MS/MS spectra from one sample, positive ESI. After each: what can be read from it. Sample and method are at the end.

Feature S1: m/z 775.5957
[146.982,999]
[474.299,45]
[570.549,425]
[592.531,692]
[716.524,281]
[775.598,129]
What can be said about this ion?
Best ion formula, uncertain: C42H84N2O8P+. This scan alone may not settle the call. Retention time: 1174 s.
Fragment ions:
  775.598: C42H84N2O8P+ precursor
  716.524: C39H75NO8P+ (loss of C3H9N)
  592.531: C37H70NO4+
  474.299: C24H45NO6P+

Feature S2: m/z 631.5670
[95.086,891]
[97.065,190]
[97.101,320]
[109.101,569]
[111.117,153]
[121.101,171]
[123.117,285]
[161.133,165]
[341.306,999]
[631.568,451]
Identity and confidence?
Ion C41H75O4+, likely [M+H-H2O]+ of C41H76O5; structure open. Retention time: 1177 s.
Fragment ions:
  631.568: C41H75O4+ precursor
  341.306: C21H41O3+
  161.133: C12H17+
  123.117: C9H15+
  121.101: C9H13+
  111.117: C8H15+
  109.101: C8H13+
  97.101: C7H13+
  97.065: C6H9O+
  95.086: C7H11+

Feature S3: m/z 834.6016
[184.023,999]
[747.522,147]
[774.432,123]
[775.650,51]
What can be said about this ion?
Ion C48H85NO8P+, likely [M+H]+ of C48H84NO8P; structure open. This scan alone may not settle the call. Retention time: 1181 s.
Fragment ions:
  747.522: C43H74NO7P+•
  184.023: C7H6NO5+

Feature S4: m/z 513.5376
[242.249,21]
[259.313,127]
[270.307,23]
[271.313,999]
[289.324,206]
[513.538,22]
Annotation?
Likely inorganic or metal-containing ion. This scan alone may not settle the call. Retention time: 1189 s.

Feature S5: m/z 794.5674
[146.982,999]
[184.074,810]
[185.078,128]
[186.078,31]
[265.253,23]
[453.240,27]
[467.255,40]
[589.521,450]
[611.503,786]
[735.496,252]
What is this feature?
Best ion formula, uncertain: C43H82NNaO8P+. Retention time: 1192 s.
Fragment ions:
  735.496: C40H73NaO8P+ (loss of C3H9N)
  589.521: C38H69O4+
  467.255: C23H41NaO6P+
  146.982: C2H5NaO4P+

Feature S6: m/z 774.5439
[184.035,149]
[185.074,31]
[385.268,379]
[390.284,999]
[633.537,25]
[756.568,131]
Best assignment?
Best ion formula, uncertain: C45H77NO7P+. Retention time: 1195 s.

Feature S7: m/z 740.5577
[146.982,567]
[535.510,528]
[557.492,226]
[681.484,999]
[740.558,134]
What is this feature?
A weak lead: PC O-32:1, C40H80NO7P, [M+Na]+. Retention time: 1197 s.
Fragment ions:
  740.558: C40H80NNaO7P+ precursor
  681.484: C37H71NaO7P+ (loss of C3H9N)
  557.492: C35H66NaO3+
  535.510: C35H67O3+
  146.982: C2H5NaO4P+

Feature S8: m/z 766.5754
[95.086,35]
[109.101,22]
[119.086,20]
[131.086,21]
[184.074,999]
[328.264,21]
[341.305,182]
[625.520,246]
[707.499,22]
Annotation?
Best ion formula, uncertain: C44H81NO7P+. This scan alone may not settle the call. Retention time: 1198 s.
Fragment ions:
  625.520: C41H69O4+
  341.305: C21H41O3+
  184.074: C5H15NO4P+

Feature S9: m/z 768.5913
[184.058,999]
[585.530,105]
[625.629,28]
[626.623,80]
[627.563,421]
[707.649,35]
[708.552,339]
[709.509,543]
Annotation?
Best ion formula, uncertain: C44H83NO7P+. Retention time: 1206 s.

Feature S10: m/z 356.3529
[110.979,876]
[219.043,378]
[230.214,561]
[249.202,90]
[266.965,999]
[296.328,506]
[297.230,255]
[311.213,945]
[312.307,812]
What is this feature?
The ion is C22H46NO2+. Some main peaks are unassigned, so the spectrum may be mixed. Retention time: 1208 s.

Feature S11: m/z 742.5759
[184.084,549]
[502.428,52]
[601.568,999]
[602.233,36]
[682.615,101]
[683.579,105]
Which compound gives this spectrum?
Best ion formula, uncertain: C42H81NO7P+. Likely class: Glycerophospholipids. This scan alone may not settle the call. Retention time: 1211 s.
Fragment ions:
  601.568: C37H78O3P+

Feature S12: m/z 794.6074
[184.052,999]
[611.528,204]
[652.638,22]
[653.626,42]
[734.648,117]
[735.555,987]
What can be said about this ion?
Best ion formula, uncertain: C46H85NO7P+. This scan alone may not settle the call. Retention time: 1212 s.
Fragment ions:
  611.528: C40H69NO3+•

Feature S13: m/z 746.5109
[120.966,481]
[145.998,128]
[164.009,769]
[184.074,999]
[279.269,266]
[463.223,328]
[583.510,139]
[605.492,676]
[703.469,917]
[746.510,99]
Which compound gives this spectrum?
Best ion formula, uncertain: C41H74NNaO7P+. Retention time: 1217 s.
Fragment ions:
  746.510: C41H74NNaO7P+ precursor
  703.469: C39H69NaO7P+ (loss of C2H5N)
  583.510: C39H67O3+
  463.223: C23H37NaO6P+
  279.269: C19H35O+
  164.009: C2H8NNaO4P+
  145.998: C2H6NNaO3P+

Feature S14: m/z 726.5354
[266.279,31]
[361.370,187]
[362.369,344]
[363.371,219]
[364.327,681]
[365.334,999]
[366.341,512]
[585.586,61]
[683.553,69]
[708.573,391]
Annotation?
A weak lead: PE 36:3, C41H76NO8P, [M+H-H2O]+. What was isolated is the M+2 isotope of that ion. Retention time: 1218 s.

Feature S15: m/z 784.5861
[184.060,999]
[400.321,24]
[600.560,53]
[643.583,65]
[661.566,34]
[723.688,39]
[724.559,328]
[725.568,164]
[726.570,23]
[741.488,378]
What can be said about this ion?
Ion C44H83NO8P+, likely [M+H]+ of C44H82NO8P; structure open. This scan alone may not settle the call. Retention time: 1223 s.
Fragment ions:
  184.060: C8H10NO4+

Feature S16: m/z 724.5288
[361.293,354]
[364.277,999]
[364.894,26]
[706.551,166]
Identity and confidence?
Best ion formula, uncertain: C41H75NO7P+. This scan alone may not settle the call. Retention time: 1224 s.

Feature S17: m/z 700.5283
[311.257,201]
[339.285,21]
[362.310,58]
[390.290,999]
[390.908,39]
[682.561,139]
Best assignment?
Best ion formula, uncertain: C39H75NO7P+. Retention time: 1225 s.

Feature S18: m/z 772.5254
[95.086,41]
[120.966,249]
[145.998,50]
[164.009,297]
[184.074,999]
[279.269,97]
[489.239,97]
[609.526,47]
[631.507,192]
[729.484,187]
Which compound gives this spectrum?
Best ion formula, uncertain: C43H76NNaO7P+. Retention time: 1226 s.
Fragment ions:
  729.484: C41H71NaO7P+ (loss of C2H5N)
  609.526: C41H69O3+
  489.239: C25H39NaO6P+
  279.269: C19H35O+
  164.009: C2H8NNaO4P+
  145.998: C2H6NNaO3P+
  95.086: C7H11+

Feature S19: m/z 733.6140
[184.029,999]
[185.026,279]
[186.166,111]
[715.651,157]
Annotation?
Best ion formula, uncertain: C41H84N2O6P+. What was isolated is the M+2 isotope of that ion. Retention time: 1233 s.

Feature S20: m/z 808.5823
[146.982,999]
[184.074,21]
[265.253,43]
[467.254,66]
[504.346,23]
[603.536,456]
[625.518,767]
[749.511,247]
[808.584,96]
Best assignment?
The ion is C44H84NNaO8P+. Likely class: Glycerophospholipids. Retention time: 1243 s.
Fragment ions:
  808.584: C44H84NNaO8P+ precursor
  749.511: C41H75NaO8P+ (loss of C3H9N)
  603.536: C39H71O4+
  467.254: C23H41NaO6P+
  265.253: C18H33O+
  146.982: C2H5NaO4P+

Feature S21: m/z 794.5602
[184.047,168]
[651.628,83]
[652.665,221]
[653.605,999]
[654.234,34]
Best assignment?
Best ion formula, uncertain: C45H79NO8P+. What was isolated is the M+2 isotope of that ion. Retention time: 1245 s.

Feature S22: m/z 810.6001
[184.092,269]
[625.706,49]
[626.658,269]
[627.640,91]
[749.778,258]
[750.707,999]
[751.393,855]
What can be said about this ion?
The ion is C46H85NO8P+. This scan alone may not settle the call. Some main peaks are unassigned, so the spectrum may be mixed. Retention time: 1247 s.

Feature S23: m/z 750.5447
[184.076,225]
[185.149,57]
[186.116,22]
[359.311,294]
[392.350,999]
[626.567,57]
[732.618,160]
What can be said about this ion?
Best ion formula, uncertain: C43H77NO7P+. This scan alone may not settle the call. Retention time: 1257 s.

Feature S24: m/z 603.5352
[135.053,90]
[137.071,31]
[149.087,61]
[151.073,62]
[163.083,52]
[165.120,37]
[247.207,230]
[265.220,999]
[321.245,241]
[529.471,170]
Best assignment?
The ion is C39H71O4+. This scan alone may not settle the call. Some main peaks are unassigned, so the spectrum may be mixed. Retention time: 1263 s.

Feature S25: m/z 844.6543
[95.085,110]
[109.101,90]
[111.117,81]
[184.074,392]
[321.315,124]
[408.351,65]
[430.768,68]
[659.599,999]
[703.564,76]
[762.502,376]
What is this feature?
By mass alone: 111.117 C8H15+, 109.101 C8H13+, 95.085 C7H11+. Retention time: 1265 s.

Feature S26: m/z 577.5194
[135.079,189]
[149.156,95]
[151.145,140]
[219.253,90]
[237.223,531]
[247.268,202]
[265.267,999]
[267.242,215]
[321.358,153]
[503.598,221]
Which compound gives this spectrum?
The ion is C37H69O4+. This scan alone may not settle the call. Some main peaks are unassigned, so the spectrum may be mixed. Retention time: 1267 s.

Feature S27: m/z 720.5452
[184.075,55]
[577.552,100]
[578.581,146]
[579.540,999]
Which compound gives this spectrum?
Best ion formula, uncertain: C39H77NO8P+. What was isolated is the M+2 isotope of that ion. Retention time: 1267 s.

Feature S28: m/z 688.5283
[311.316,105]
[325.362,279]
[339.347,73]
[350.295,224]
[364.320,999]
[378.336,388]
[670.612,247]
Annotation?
The ion is C38H75NO7P+. This scan alone may not settle the call. Retention time: 1270 s.

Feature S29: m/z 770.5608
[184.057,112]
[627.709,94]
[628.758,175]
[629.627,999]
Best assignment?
Best ion formula, uncertain: C43H79NO8P+. What was isolated is the M+2 isotope of that ion. Retention time: 1272 s.

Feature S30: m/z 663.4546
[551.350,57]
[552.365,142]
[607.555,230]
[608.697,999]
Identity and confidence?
The ion is C42H64O4P+. This scan alone may not settle the call. Some main peaks are unassigned, so the spectrum may be mixed. Retention time: 1277 s.

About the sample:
Species: Homo sapiens
Instrument: LTQ Orbitrap Velos
Sample: treatment: viral protein NSP2 plasmid; time: 48 h; strain: HEK293T; material: cells
Project: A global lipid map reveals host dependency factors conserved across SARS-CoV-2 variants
